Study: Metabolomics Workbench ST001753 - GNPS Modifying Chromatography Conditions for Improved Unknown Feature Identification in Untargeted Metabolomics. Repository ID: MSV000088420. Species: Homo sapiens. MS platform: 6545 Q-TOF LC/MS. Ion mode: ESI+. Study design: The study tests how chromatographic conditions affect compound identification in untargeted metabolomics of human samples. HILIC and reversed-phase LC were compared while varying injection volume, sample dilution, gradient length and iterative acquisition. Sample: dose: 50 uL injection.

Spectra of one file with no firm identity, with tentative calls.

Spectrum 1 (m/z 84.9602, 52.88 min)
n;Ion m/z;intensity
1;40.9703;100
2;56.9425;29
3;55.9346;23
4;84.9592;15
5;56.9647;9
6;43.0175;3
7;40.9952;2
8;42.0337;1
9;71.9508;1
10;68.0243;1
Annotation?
Reads as inorganic or metal-containing ion. (p = 0.80)

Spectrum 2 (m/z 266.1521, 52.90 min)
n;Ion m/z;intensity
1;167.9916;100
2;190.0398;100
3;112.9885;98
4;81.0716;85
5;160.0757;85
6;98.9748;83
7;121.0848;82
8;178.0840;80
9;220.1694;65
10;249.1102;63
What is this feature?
No annotation.

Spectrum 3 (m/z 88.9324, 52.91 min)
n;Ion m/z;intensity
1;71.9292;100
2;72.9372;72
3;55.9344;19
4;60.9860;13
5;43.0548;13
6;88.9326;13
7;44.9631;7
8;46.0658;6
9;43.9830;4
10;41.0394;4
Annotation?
Reads as inorganic or metal-containing ion. (p = 0.80)

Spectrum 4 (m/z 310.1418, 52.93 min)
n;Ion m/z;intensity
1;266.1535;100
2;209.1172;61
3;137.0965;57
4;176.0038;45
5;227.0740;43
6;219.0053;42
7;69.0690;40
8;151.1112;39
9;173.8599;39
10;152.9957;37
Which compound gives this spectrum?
Small ions: 151.1112 C10H15O+, 137.0965 C9H13O+.

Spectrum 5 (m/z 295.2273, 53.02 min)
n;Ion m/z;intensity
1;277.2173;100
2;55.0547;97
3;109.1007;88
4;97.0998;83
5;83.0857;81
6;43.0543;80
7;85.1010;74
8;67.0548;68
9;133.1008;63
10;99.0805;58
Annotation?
Likely formula C18H30O3 ([M+H]+, ion C18H31O3+). (p = 0.84)

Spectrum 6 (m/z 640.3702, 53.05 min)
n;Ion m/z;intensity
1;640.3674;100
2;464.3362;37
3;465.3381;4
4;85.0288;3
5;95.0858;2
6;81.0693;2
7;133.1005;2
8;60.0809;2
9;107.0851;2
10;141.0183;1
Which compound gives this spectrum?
Losses from the precursor: C6H8O6 to 464.3362. Small ions: 95.0858 C7H11+, 85.0288 C4H5O2+, 81.0693 C6H9+.

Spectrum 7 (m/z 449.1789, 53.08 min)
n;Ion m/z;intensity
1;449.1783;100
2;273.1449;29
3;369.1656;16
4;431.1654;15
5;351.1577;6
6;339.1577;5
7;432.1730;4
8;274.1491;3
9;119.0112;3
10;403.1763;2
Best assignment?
Losses from the precursor: H2O to 431.1654, C6H8O6 to 273.1449. Likely formula C21H30O9 ([M+Na]+, ion C21H30NaO9+). (p = 0.87)

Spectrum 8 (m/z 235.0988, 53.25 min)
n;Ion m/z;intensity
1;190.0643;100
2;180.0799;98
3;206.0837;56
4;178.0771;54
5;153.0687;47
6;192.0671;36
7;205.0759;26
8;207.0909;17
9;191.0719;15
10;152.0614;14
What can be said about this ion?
Likely formula C14H10N4 ([M+H]+, ion C14H11N4+).

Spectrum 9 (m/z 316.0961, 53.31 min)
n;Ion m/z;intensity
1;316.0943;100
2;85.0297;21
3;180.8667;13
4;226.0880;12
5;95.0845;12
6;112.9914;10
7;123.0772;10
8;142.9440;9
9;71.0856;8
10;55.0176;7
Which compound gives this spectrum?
Best ion formula, uncertain: C18H15NNaO3+. Another ion of the same compound would help confirm this.

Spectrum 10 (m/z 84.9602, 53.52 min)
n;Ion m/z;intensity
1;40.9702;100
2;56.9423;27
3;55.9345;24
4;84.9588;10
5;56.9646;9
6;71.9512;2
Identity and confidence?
Reads as inorganic or metal-containing ion. (p = 0.80)

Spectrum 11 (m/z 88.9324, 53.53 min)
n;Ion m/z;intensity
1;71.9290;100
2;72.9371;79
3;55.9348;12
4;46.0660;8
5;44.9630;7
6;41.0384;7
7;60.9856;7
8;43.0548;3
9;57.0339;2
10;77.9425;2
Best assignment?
Reads as inorganic or metal-containing ion. (p = 0.80)

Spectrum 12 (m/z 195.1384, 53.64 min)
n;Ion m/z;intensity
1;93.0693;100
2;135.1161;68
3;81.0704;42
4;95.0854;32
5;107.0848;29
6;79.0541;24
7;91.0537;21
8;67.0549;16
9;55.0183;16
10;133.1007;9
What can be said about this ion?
Losses from the precursor: C2H4O2 to 135.1161. Likely formula C12H18O2 ([M+H]+, ion C12H19O2+). Likely class: Lactones. (p = 0.82)

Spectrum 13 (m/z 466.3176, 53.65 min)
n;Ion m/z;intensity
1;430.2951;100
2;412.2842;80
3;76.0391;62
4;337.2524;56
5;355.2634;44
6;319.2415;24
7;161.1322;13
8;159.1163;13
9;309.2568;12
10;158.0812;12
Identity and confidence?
Losses from the precursor: 2 H2O to 430.2951, 3 H2O to 412.2842. Tentatively glycohyocholic acid, CC(CCC(=O)NCC(=O)O)C1CCC2C3C(O)C(O)C4CC(O)CCC4(C)C3CCC12C (C26H43NO6, [M+H]+). Likely class: Steroids and steroid derivatives. (p = 0.67).
Chance of each structure for C26H43NO6 [M+H]+: glycohyocholic acid, CC(CCC(=O)NCC(=O)O)C1CCC2C3C(O)C(O)C4CC(O)CCC4(C)C3CCC12C, p=0.67; none of these, p=0.33

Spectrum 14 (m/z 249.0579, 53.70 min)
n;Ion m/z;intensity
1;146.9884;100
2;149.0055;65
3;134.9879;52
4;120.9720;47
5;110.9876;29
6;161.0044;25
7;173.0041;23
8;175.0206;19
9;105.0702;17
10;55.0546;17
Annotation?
Small ions: 105.0702 C8H9+, 55.0546 C4H7+.

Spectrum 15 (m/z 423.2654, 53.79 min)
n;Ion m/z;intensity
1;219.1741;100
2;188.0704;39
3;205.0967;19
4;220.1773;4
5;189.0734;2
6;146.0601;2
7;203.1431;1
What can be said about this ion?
Likely CC(C)(C)c1cc(CNC(Cc2c[nH]c3ccccc23)C(=O)O)cc(C(C)(C)C)c1O (C26H34N2O3, [M+H]+). Likely class: Carboxylic acids and derivatives. (p = 0.74).
Chance of each structure for C26H34N2O3 [M+H]+: CC(C)(C)c1cc(CNC(Cc2c[nH]c3ccccc23)C(=O)O)cc(C(C)(C)C)c1O, p=0.74; none of these, p=0.26

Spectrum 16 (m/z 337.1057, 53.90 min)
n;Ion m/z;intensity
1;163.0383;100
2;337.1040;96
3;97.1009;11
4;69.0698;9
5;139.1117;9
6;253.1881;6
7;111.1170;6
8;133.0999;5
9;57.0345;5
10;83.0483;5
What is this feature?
Best ion formula, uncertain: C18H18NaO5+. (p = 0.79)

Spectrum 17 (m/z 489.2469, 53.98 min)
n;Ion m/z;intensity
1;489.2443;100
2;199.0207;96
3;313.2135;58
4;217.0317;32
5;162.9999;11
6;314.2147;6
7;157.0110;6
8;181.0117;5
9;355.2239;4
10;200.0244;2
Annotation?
Losses from the precursor: C6H8O6 to 313.2135. [M+Na]+ of C25H38O8; probably Androsterone glucuronide, CC12CCC3C(CCC4CC(OC5OC(C(=O)O)C(O)C(O)C5O)CCC43C)C1CCC2=O or a near isomer. Likely class: Steroids and steroid derivatives. (p = 0.89).
Chance of each structure for C25H38O8 [M+Na]+: Androsterone glucuronide, CC12CCC3C(CCC4CC(OC5OC(C(=O)O)C(O)C(O)C5O)CCC43C)C1CCC2=O, p=0.89; 5alpha-dihydrotestosterone 17-O-(beta-glucuronate), CC12CCC(=O)CC1CCC1C2CCC2(C)C(OC3OC(C(=O)O)C(O)C(O)C3O)CCC12, p=0.05; none of these, p=0.06

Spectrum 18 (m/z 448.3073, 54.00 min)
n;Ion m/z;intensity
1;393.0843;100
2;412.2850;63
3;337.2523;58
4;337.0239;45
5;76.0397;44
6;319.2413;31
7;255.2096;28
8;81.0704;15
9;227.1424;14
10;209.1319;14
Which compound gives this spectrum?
Losses from the precursor: 2 H2O to 412.2850. Ion formula C26H42NO5+; adduct and structure open. Likely class: Steroids and steroid derivatives. (p = 0.99)

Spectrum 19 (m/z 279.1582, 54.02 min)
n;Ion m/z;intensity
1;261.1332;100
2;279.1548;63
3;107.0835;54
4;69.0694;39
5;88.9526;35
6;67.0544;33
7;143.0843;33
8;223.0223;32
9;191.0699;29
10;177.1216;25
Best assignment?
Small ions: 69.0694 C5H9+, 67.0544 C5H7+.

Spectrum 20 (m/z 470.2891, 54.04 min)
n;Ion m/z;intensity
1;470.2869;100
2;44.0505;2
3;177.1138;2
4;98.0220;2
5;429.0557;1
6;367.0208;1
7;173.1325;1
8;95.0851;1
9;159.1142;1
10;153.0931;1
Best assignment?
Ion formula C26H41NNaO5+; adduct and structure open. Another ion of the same compound would help confirm this.

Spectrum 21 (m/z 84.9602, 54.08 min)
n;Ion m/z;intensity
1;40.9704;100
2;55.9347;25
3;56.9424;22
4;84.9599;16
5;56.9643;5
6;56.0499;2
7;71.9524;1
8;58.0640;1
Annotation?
Reads as inorganic or metal-containing ion. (p = 0.80)

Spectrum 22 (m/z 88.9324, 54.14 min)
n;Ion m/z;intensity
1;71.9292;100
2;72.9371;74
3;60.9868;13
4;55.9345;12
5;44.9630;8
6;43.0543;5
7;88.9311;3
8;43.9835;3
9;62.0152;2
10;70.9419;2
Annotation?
Reads as inorganic or metal-containing ion. (p = 0.80)

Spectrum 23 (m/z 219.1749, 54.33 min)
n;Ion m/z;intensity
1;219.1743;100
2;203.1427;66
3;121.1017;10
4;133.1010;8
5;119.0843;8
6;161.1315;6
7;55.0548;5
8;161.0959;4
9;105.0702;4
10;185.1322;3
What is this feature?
Tentatively 3,5-Di-tert-butyl-4-hydroxybenzyl alcohol, CC(C)(C)c1cc(CO)cc(C(C)(C)C)c1O (C15H24O2, [M+H-H2O]+). Likely class: Benzene and substituted derivatives. (p = 0.65).
Chance of each structure for C15H24O2 [M+H-H2O]+: 3,5-Di-tert-butyl-4-hydroxybenzyl alcohol, CC(C)(C)c1cc(CO)cc(C(C)(C)C)c1O, p=0.65; 2,6-di-tert-butyl-4-methoxyphenol, COc1cc(C(C)(C)C)c(O)c(C(C)(C)C)c1, p=0.03; none of these, p=0.32

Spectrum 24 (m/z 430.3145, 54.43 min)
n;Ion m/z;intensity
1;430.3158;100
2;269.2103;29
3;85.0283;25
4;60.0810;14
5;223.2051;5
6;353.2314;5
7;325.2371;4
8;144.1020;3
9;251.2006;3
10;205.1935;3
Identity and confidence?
Small ions: 144.1020 C7H14NO2+, 85.0283 C4H5O2+, 60.0810 C3H10N+.

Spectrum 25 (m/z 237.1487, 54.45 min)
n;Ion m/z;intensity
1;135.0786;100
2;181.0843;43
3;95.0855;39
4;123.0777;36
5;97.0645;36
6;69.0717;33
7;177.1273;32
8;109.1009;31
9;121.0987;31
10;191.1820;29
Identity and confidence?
Losses from the precursor: C4H8 to 181.0843, C2H4O2 to 177.1273. Best ion formula, uncertain: C14H21O3+. Much of the strong signal is not assigned to this ion.

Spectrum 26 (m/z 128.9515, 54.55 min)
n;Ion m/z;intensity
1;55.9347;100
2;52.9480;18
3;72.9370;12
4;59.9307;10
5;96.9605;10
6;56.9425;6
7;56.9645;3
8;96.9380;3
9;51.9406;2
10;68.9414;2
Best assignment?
Reads as inorganic or metal-containing ion. (p = 0.80)

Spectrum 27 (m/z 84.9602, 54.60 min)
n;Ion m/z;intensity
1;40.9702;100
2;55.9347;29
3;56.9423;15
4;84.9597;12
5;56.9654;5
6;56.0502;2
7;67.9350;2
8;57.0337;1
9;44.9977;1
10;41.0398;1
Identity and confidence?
Reads as inorganic or metal-containing ion. (p = 0.80)

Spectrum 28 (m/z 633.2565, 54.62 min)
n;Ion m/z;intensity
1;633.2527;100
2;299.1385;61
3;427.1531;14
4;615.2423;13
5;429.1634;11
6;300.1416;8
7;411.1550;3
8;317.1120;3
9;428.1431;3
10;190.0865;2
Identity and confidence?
Losses from the precursor: H2O to 615.2423. Best ion formula, uncertain: C33H37N4O9+. (p = 0.66)

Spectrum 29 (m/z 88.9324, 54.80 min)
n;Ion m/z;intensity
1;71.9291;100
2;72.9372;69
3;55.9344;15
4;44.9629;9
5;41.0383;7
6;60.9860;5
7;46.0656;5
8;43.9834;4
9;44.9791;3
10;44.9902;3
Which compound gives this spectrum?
Reads as inorganic or metal-containing ion. (p = 0.80)

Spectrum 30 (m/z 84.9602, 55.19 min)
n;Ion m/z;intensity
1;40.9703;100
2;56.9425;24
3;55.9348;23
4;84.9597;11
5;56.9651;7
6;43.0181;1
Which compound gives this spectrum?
Reads as inorganic or metal-containing ion. (p = 0.80)

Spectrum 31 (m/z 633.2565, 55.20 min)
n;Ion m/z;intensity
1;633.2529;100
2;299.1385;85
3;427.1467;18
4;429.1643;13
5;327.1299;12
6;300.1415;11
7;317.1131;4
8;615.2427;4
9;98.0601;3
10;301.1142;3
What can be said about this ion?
Best ion formula, uncertain: C33H37N4O9+. (p = 0.63)

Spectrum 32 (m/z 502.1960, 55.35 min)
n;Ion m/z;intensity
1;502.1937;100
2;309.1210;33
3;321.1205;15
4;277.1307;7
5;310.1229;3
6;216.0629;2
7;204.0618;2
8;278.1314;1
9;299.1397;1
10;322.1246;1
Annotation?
Best ion formula, uncertain: C26H29N3NaO6+. Likely class: Tetrapyrroles and derivatives. (p = 0.61).
Chance of each structure for C26H29N3O6 [M+Na]+: C=CC1=C(C)C(=Cc2[nH]c(Cc3[nH]c(C=O)c(C)c3CCC(=O)O)c(CCC(=O)O)c2C)NC1=O, p=0.21; C=CC1=C(C)C(=O)NC1=Cc1[nH]c(Cc2[nH]c(C=O)c(C)c2CCC(=O)O)c(CCC(=O)O)c1C, p=0.17; none of these, p=0.62

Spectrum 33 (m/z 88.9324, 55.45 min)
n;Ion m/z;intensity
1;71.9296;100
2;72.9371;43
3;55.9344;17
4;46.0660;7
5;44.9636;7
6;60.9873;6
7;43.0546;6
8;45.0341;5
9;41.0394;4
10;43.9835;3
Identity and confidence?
Reads as inorganic or metal-containing ion. (p = 0.80)

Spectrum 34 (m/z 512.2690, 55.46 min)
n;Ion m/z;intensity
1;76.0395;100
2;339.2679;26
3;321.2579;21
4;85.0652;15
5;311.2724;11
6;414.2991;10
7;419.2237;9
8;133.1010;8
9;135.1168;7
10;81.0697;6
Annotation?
Likely formula C26H41NO7S ([M+H]+, ion C26H42NO7S+). Likely class: Steroids and steroid derivatives. (p = 0.71).
Chance of each structure: CC(CCC(=O)NCC(=O)O)C1CCC2C3CC=C4CC(OS(=O)(=O)O)CCC4(C)C3CCC12C as [M+H]+, p=0.27; CC(CCC(=O)NCC(=O)O)C1CCC2C3C(O)CC4CC(OS(=O)(=O)O)CCC4(C)C3CCC12C as [M+H-H2O]+, p=0.05; none of these, p=0.68
